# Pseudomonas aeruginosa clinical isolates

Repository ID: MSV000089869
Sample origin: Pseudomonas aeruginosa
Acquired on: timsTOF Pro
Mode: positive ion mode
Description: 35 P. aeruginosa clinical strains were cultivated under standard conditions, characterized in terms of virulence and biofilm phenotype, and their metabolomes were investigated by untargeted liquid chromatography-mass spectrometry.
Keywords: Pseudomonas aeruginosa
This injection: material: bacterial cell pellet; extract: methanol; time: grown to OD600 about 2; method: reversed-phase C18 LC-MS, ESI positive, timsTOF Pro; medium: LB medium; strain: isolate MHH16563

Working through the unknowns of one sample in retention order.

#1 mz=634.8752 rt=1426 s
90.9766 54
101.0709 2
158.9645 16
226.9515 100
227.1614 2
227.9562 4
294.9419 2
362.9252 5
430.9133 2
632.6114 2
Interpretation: Reads as inorganic or metal-containing ion. (p = 0.80)

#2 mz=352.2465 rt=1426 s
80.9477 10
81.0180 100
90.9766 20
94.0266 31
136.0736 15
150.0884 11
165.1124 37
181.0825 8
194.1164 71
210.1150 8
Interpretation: Likely formula C18H35NO4 ([M+Na]+, ion C18H35NNaO4+). (p = 0.73).
Assigned peaks: 81.0180 = CH5O4+; 94.0266 = C3H5NNaO+; 136.0736 = C6H11NNaO+; 150.0884 = C7H13NNaO+; 165.1124 = C7H17O4+ (C11H18NNa lost); 194.1164 = C9H17NNaO2+ (C9H18O2 lost)
Possible structures for C18H35NO4 [M+Na]+ (probability): CCCCCCCCC1OOC(CCCCCCCC(N)=O)O1 (in silico): 0.19; none of these: 0.81

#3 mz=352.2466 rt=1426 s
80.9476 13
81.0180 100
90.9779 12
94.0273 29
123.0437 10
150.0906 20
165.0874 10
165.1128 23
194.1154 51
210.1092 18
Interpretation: Best ion formula, uncertain: C18H35NNaO4+. This scan alone may not settle the call. (p = 0.72).
Assigned peaks: 81.0180 = CH5O4+; 94.0273 = C3H5NNaO+; 123.0437 = C7H7O2+; 165.1128 = C7H17O4+ (C11H18NNa lost); 194.1154 = C9H17NNaO2+ (C9H18O2 lost)
Possible structures for C18H35NO4 [M+Na]+ (probability): CCCCCCCCC1OOC(CCCCCCCC(N)=O)O1 (in silico): 0.11; none of these: 0.89

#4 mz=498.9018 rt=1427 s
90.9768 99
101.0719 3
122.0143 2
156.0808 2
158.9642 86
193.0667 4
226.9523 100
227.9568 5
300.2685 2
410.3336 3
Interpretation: Probably not a sample metabolite as such: salt cluster ion, C7H3O10F6Na6+. (p = 0.96)

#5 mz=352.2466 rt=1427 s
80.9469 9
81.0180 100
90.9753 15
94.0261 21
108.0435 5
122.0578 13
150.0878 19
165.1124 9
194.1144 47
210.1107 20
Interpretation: Best ion formula, uncertain: C18H35NNaO4+. This scan alone may not settle the call. (p = 0.68).
Assigned peaks: 81.0180 = CH5O4+; 94.0261 = C3H5NNaO+; 122.0578 = C5H9NNaO+; 165.1124 = C7H17O4+ (C11H18NNa lost); 210.1107 = C9H17NNaO3+ (C9H18O lost)
Possible structures for C18H35NO4 [M+Na]+ (probability): CCCCCCCCC1OOC(CCCCCCCC(N)=O)O1 (in silico): 0.11; none of these: 0.89

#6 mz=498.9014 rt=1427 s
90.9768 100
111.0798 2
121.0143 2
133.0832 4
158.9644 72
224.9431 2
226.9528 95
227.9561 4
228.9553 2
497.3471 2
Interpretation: Probably not a sample metabolite as such: salt cluster ion, C7H3O10F6Na6+. (p = 0.96)

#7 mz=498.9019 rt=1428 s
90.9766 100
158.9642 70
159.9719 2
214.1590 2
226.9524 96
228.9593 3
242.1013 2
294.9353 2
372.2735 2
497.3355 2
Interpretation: Probably not a sample metabolite as such: salt cluster ion, C7H3O10F6Na6+. (p = 0.96)

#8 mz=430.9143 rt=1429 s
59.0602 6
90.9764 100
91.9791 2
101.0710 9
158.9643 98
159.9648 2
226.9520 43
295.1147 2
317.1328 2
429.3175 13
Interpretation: Probably not a sample metabolite as such: salt cluster ion, C6H6O12Na7+. (p = 0.84)

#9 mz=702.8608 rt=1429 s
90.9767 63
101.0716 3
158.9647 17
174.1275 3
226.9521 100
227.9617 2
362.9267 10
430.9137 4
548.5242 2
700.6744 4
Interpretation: Probably not a sample metabolite as such: salt cluster ion, C7H14O21P2Na9+. This scan alone may not settle the call. (p = 0.76)

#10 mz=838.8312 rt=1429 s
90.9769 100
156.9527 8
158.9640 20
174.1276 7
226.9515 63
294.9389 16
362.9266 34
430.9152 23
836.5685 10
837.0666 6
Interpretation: Fragments with one fitting formula: 174.1276 C12H16N+.

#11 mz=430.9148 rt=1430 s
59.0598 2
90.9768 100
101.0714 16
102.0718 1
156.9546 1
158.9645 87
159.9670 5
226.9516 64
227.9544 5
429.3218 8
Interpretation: Probably not a sample metabolite as such: salt cluster ion, C6H6O12Na7+. (p = 0.84)

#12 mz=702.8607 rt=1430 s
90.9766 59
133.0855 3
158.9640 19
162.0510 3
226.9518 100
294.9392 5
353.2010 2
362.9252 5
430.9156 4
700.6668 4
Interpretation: Probably not a sample metabolite as such: salt cluster ion, C7H14O21P2Na9+. This scan alone may not settle the call. (p = 0.78)

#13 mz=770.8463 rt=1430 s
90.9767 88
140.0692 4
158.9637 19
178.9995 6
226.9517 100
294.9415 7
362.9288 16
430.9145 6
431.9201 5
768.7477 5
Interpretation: Probably not a sample metabolite as such: salt cluster ion, C8H15O23P2Na10+. (p = 0.74)

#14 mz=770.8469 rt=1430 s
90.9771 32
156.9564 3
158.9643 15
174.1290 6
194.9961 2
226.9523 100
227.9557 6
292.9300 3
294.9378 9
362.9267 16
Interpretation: Probably not a sample metabolite as such: salt cluster ion, C8H15O23P2Na10+. (p = 0.74)

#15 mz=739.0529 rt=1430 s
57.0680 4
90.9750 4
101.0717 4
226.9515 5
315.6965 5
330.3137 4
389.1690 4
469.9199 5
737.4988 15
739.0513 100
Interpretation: Fragments with one fitting formula: 101.0717 C4H9N2O+.
